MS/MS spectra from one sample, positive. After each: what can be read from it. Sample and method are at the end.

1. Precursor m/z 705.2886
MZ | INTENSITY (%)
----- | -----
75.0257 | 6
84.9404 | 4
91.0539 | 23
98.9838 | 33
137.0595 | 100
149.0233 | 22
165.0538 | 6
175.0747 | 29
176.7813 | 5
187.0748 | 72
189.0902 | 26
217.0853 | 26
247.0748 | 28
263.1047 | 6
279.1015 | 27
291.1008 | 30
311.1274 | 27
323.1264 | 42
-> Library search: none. Formula candidates: C39H45O12+ (score 0.27, explains 86%). Fragments with one fitting formula: 91.0539 C7H7+. Possible markers: 91.0539 (benzyl or tropylium). It comes off at 479 s.

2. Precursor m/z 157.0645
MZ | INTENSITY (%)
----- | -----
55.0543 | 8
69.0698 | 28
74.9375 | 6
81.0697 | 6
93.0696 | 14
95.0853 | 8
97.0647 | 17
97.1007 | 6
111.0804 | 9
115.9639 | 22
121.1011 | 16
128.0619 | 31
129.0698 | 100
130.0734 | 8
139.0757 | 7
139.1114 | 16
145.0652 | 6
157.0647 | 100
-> Tentative composition C11H9O+. Confidence 0.85. It comes off at 480 s.
Peak assignments: 157.0647: C11H9O+ (precursor); 129.0698: C10H9+ loss of CO
Ranked candidates for C11H8O [M+H]+: 1-Naphthaldehyde, O=Cc1cccc2ccccc12, p=23%; 2-Naphthaldehyde, O=Cc1ccc2ccccc2c1, p=14%; not listed, p=63%

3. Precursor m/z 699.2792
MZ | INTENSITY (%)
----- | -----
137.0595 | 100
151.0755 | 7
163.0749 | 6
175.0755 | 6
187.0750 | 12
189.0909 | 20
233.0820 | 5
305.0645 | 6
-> Tentative composition C40H43O11+. Another ion of the same compound would help confirm this. Confidence 0.83. It comes off at 480 s.
Peak assignments: 305.0645: C15H13O7+; 233.0820: C13H13O4+; 189.0909: C12H13O2+; 187.0750: C12H11O2+; 175.0755: C11H11O2+; 163.0749: C10H11O2+; 151.0755: C9H11O2+; 137.0595: C8H9O2+

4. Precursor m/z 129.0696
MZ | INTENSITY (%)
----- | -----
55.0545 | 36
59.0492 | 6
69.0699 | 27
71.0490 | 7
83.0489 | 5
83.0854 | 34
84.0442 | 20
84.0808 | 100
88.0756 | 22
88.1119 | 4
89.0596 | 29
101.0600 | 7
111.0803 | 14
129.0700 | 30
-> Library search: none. No confident formula. Fragments with one fitting formula: 55.0545 C4H7+. It comes off at 480 s.

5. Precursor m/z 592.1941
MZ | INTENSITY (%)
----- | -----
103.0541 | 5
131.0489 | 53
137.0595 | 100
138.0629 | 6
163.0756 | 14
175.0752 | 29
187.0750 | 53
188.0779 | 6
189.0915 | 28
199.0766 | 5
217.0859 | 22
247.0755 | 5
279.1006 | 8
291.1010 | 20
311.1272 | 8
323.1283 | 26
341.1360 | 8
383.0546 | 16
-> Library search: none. Formula candidates: C35H30NO8+ (score 0.11, explains 94%). It comes off at 480 s.

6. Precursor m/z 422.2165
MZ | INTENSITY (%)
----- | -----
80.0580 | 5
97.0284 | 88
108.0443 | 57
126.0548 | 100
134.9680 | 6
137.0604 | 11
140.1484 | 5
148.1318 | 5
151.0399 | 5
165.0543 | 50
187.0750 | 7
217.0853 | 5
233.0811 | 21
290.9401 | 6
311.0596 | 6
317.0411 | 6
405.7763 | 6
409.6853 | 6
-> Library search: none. Formula candidates: C22H32NO7+ (score 0.40, explains 73%). Fragments with one fitting formula: 148.1318 C7H18NO2+. It comes off at 481 s.

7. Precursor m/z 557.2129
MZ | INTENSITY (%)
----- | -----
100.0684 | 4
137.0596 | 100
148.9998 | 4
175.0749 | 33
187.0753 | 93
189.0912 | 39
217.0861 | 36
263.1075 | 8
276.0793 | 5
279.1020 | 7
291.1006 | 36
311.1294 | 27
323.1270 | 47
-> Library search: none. Formula candidates: C31H34NaO8+ (score 0.28, explains 97%); C26H38O11P+ (score 0.21, explains 97%); C28H33N2O10+ (score 0.09, explains 94%). It comes off at 481 s.

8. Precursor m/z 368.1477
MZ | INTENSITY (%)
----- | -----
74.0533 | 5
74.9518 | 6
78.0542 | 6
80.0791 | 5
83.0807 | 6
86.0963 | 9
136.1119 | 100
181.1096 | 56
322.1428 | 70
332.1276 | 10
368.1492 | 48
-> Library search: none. Formula candidates: C21H22NO5+ (score 0.79, explains 78%); C19H23NNaO5+ (score 0.16, explains 78%). Top candidate: [M+H]+ of C21H21NO5. Under C21H22NO5+: main product ions: 332.1276 C21H18NO3+, 322.1428 C20H20NO3+, 136.1119 C9H14N+, 86.0963 C5H12N+, 78.0542 C2H8NO2+. Neutral losses: CH2O2 to 322.1428. It comes off at 481 s.

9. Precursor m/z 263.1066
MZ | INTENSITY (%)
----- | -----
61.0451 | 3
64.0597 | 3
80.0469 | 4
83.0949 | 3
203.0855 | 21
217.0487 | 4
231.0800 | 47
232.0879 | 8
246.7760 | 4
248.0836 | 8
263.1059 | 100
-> Tentative composition C18H15O2+. Confidence 0.72. It comes off at 481 s.
Peak assignments: 263.1059: C18H15O2+ (precursor); 231.0800: C17H11O+ loss of CH4O; 203.0855: C16H11+ loss of C2H4O2
Ranked candidates for C18H14O2 [M+H]+: 2-methoxy-5H-naphtho[1,2-c]chromene, COc1ccc2c3c(ccc2c1)-c1ccccc1OC3, p=9%; 3-methoxy-5H-naphtho[1,2-c]chromene, COc1ccc2ccc3c(c2c1)COc1ccccc1-3, p=3%; COC(=O)C12C3c4ccccc4C1C2c1ccccc13, p=3%; not listed, p=85%

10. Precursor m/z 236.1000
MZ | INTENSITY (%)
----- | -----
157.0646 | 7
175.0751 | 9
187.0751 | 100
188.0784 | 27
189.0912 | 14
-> Tentative composition C13H15O4+. What was isolated is the M+1 isotope of that ion. Confidence 0.86. It comes off at 482 s.

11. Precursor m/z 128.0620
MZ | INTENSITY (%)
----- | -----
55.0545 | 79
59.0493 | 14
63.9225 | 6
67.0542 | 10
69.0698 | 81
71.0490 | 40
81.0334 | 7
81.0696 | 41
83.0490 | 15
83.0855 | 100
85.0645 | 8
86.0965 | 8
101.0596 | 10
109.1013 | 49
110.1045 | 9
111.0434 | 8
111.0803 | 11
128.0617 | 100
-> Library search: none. No confident formula. It comes off at 482 s.

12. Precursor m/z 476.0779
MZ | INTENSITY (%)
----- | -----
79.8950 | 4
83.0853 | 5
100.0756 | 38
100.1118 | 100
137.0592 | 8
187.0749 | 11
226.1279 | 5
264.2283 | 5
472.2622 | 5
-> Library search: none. No confident formula. Fragments with one fitting formula: 100.1118 C6H14N+, 83.0853 C6H11+. It comes off at 483 s.

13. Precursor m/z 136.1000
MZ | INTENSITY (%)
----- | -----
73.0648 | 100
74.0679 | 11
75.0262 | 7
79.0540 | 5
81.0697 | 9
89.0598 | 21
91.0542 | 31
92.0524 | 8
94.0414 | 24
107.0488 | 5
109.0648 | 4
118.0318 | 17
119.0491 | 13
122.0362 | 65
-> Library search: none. No confident formula. Fragments with one fitting formula: 91.0542 C7H7+, 81.0697 C6H9+. Possible markers: 91.0542 (benzyl or tropylium). It comes off at 484 s.

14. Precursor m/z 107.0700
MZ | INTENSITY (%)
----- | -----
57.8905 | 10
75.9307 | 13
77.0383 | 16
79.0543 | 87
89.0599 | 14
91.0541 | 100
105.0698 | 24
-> Likely formula C4H10O3 ([M+H]+, ion C4H11O3+). It comes off at 485 s.

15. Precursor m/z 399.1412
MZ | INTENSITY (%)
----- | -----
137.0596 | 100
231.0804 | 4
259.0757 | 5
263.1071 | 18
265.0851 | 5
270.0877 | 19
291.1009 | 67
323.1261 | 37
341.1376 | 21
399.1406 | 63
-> Tentative composition C20H24NaO7+. Another ion of the same compound would help confirm this. Confidence 0.55. It comes off at 486 s.
Peak assignments: 399.1406: C20H24NaO7+ (precursor); 263.1071: C18H15O2+ loss of C2H9NaO5; 259.0757: C18H11O2+ loss of C2H13NaO5; 231.0804: C17H11O+ loss of C3H13NaO6; 137.0596: C8H9O2+

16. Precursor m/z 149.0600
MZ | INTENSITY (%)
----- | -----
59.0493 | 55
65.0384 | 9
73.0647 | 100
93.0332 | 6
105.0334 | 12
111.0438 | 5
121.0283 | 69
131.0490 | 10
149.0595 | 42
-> The ion is C9H9O2+. It comes off at 486 s.

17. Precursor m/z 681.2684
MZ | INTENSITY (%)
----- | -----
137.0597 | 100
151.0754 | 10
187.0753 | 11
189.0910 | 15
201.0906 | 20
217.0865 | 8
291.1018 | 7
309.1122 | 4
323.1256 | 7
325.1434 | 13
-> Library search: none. Formula candidates: C40H41O10+ (score 0.14, explains 87%). It comes off at 488 s.

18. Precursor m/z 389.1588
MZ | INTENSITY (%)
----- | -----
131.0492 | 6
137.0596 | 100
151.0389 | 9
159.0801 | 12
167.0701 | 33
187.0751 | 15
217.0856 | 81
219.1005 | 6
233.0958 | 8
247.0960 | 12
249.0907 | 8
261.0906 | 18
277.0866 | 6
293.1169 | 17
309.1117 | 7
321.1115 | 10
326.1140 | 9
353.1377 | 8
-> Likely Medioresil, COc1cc(C2OCC3C(c4cc(OC)c(O)c(OC)c4)OCC23)ccc1O (C21H24O7, [M+H]+). Confidence 0.73. It comes off at 489 s.
Peak assignments: 353.1377: C21H21O5+ loss of 2 H2O; 321.1115: C20H17O4+ loss of CH8O3; 309.1117: C19H17O4+ loss of C2H8O3; 293.1169: C19H17O3+ loss of C2H8O4; 277.0866: C18H13O3+ loss of C3H12O4; 261.0906: C18H13O2+ loss of C3H12O5; 247.0960: C14H15O4+ loss of C7H10O3; 219.1005: C13H15O3+ loss of C8H10O4; 217.0856: C13H13O3+ loss of C8H12O4; 187.0751: C12H11O2+; 167.0701: C9H11O3+; 159.0801: C11H11O+; 151.0389: C8H7O3+; 137.0596: C8H9O2+; 131.0492: C9H7O+
Ranked candidates for C21H24O7 [M+H]+: Medioresil, COc1cc(C2OCC3C(c4cc(OC)c(O)c(OC)c4)OCC23)ccc1O, p=73%; COc1cc(C2CCC3C(c4ccc(O)c(OC)c4)OC(O)(O)C23)ccc1O, p=5%; COc1cc(C2OCC3C(c4cc(O)c(OC)c(OC)c4)OCC23)ccc1O, p=5%; not listed, p=17%

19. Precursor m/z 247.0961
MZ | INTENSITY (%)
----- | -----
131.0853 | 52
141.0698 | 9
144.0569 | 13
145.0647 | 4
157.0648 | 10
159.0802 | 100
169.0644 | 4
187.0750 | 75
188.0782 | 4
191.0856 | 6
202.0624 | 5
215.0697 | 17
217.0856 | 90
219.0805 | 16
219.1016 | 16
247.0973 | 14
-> Tentative composition C14H15O4+. Another ion of the same compound would help confirm this. Confidence 0.64. It comes off at 489 s.
Peak assignments: 247.0973: C14H15O4+ (precursor); 219.1016: C13H15O3+ loss of CO; 217.0856: C13H13O3+ loss of CH2O; 215.0697: C13H11O3+ loss of CH4O; 187.0750: C12H11O2+ loss of C2H4O2; 169.0644: C12H9O+ loss of C2H6O3; 159.0802: C11H11O+ loss of C3H4O3; 157.0648: C11H9O+ loss of C3H6O3; 145.0647: C10H9O+ loss of C4H6O3; 141.0698: C11H9+ loss of C3H6O4; 131.0853: C10H11+ loss of C4H4O4

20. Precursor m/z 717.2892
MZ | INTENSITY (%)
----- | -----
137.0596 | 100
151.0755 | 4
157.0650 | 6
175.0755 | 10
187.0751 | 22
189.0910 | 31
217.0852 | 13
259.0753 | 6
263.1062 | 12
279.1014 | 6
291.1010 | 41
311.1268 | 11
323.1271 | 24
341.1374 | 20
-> Tentative composition C40H45O12+. Confidence 0.89. It comes off at 490 s.
Peak assignments: 341.1374: C20H21O5+; 323.1271: C20H19O4+; 311.1268: C19H19O4+; 291.1010: C19H15O3+; 279.1014: C18H15O3+; 263.1062: C18H15O2+; 259.0753: C18H11O2+; 217.0852: C13H13O3+; 189.0910: C12H13O2+; 187.0751: C12H11O2+; 175.0755: C11H11O2+; 157.0650: C11H9O+; 151.0755: C9H11O2+; 137.0596: C8H9O2+
Ranked candidates for C20H22O6 [2M+H]+: pinoresinol, COc1cc(C2OCC3C(c4ccc(O)c(OC)c4)OCC23)ccc1O, p=10%; not listed, p=90%

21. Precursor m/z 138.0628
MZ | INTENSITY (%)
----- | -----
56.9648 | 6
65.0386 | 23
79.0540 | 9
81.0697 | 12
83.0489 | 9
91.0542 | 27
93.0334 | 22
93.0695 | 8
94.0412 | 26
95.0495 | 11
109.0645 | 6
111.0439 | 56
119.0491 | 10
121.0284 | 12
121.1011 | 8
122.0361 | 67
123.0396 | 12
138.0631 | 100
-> Tentative composition C8H9O2+. What was isolated is the M+1 isotope of that ion. Confidence 0.61. It comes off at 491 s.

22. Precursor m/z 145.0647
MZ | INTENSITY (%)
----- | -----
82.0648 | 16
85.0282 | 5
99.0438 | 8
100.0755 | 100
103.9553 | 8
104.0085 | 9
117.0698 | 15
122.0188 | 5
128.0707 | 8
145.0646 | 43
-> The ion is C10H9O+. This scan alone may not settle the call. Some main peaks are unassigned, so the spectrum may be mixed. It comes off at 491 s.

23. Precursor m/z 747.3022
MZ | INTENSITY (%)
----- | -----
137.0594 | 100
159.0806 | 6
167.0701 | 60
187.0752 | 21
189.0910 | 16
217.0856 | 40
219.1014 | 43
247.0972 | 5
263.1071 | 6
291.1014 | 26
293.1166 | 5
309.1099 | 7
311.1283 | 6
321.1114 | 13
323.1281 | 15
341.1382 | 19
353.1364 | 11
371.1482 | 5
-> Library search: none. Formula candidates: C41H47O13+ (score 0.13, explains 100%); C29H51N2O20+ (score 0.08, explains 100%). It comes off at 492 s.

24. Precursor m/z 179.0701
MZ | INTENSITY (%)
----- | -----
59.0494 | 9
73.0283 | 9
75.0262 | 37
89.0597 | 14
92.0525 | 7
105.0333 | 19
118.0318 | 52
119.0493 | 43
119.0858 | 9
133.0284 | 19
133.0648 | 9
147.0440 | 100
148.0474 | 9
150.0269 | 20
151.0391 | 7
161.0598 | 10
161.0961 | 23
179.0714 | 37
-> Likely formula C10H10O3 ([M+H]+, ion C10H11O3+). Confidence 0.83. It comes off at 493 s.
Peak assignments: 179.0714: C10H11O3+ (precursor); 161.0598: C10H9O2+ loss of H2O; 151.0391: C8H7O3+ loss of C2H4; 147.0440: C9H7O2+ loss of CH4O; 133.0648: C9H9O+ loss of CH2O2; 133.0284: C8H5O2+ loss of C2H6O; 119.0493: C8H7O+ loss of C2H4O2; 105.0333: C7H5O+ loss of C3H6O2; 73.0283: C3H5O2+ loss of C7H6O; 59.0494: C3H7O+ loss of C7H4O2

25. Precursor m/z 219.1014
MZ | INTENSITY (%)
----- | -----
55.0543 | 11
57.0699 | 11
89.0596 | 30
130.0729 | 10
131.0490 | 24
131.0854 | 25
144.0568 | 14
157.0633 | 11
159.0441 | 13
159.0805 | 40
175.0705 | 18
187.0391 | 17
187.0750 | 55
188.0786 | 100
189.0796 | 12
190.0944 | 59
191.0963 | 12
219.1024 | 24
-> Likely formula C13H14O3 ([M+H]+, ion C13H15O3+). Confidence 0.72. It comes off at 495 s.
Peak assignments: 219.1024: C13H15O3+ (precursor); 187.0750: C12H11O2+ loss of CH4O; 159.0805: C11H11O+ loss of C2H4O2; 159.0441: C10H7O2+ loss of C3H8O; 157.0633: C11H9O+ loss of C2H6O2; 131.0854: C10H11+ loss of C3H4O3; 131.0490: C9H7O+ loss of C4H8O2; 57.0699: C4H9+ loss of C9H6O3; 55.0543: C4H7+ loss of C9H8O3

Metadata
Organisms in the study include: Bacteria, Fungi
Instrument: Q Exactive Plus
Extract: 50% methanol soak
Material: wood shavings extract
Method: reverse phase LC-MS/MS, Q Exactive Plus
Project: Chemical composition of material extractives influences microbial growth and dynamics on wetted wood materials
